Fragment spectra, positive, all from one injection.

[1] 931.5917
(157.066,2)
(230.086,3) C6H16NO8+
(337.092,2) C16H17O8+
(478.301,4) C23H44NO9+
(517.286,2) C22H45O13+
(800.502,2)
(818.496,2)
(819.503,2)
(887.572,2) C50H81NO12+•
(929.577,2)
(931.594,100) C51H83N2O13+ (precursor)
ID: Tentative composition C51H83N2O13+. Estimated probability 0.66. RT = 4.6 min.
Possible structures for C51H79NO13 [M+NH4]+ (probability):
  Rapamycin, COC1CC2CCC(C)C(O)(O2)C(=O)C(=O)N2CCCCC2C(=O)OC(C(C)CC2CCC(O)C(OC)C2)CC(=O)C(C)C=C(C)C(O)C(OC)C(=O)C(C)CC(C)C=CC=CC=C1C (0.30)
  none of these (0.70)

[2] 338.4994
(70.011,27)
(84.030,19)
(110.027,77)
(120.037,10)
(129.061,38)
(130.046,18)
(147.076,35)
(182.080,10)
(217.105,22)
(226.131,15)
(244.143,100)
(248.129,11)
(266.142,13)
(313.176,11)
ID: Not annotated. RT = 3.9 min

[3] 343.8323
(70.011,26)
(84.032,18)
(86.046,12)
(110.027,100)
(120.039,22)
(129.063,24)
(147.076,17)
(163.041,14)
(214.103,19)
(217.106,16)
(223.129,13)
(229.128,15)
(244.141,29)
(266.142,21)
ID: Unassigned. RT = 3.9 min

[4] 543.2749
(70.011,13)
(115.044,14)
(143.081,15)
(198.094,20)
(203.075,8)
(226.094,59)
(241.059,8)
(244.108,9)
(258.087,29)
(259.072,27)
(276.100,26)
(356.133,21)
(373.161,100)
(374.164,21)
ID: Fragments with one fitting formula: 143.081 C6H11N2O2+. Formula candidates: C26H43N2O8S+ (92% of fragment height). RT = 2.1 min

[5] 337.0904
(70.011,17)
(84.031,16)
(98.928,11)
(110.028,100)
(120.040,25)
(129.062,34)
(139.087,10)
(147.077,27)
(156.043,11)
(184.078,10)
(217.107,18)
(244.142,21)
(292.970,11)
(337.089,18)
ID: Fragments with one fitting formula: 139.087 C7H11N2O+. RT = 4.0 min

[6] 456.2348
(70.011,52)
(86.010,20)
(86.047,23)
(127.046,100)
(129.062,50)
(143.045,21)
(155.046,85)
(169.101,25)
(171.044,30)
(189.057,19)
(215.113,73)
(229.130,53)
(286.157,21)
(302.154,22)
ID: Fragments with one fitting formula: 169.101 C13H13+, 143.045 C5H7N2O3+. RT = 2.4 min

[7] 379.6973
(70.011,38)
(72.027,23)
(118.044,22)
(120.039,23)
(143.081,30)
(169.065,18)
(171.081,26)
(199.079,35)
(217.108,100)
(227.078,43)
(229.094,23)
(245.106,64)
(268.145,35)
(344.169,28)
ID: Fragments with one fitting formula: 143.081 C6H11N2O2+. RT = 3.1 min

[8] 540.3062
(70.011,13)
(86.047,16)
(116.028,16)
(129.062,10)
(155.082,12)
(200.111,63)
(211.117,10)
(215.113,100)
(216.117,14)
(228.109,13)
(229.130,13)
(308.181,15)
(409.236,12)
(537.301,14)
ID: Unassigned. RT = 3.1 min

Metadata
Mass spectrometer: impact HD
Study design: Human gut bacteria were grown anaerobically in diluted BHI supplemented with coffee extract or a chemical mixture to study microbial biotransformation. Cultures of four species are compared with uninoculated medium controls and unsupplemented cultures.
Extract: 50% methanol-water
Run type: medium control
Medium: diluted BHI
Setting: anaerobic
Treatment: coffee extract
Time: 48 h
Study: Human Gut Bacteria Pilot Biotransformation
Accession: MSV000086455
